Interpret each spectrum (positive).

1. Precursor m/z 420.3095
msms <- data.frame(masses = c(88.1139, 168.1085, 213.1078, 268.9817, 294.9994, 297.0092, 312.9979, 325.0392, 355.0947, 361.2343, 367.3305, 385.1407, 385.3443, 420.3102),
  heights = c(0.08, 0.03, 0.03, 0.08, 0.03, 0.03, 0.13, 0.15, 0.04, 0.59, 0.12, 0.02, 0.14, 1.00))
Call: Tentative composition C23H43NNaO4+. A better scan would help confirm this. Retention 1.2 min.

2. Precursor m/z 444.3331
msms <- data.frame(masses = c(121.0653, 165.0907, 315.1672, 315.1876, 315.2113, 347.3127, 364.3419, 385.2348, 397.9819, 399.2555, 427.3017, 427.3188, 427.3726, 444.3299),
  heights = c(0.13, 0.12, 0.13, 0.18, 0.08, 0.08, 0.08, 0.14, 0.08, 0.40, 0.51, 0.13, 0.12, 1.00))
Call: The ion is C24H46NO6+. A better scan would help confirm this. Retention 1.2 min.

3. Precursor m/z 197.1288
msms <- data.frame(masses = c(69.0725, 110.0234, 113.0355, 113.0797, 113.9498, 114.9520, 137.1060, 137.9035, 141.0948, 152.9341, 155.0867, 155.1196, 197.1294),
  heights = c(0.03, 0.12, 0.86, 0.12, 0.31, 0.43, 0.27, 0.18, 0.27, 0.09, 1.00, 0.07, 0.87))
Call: Tentative composition C10H17N2O2+. A better scan would help confirm this. Retention 1.2 min.

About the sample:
Source: Mus musculus
Health: diabetic
Genotype: db/db
Enos background: +/+
Material: sciatic nerve
Project: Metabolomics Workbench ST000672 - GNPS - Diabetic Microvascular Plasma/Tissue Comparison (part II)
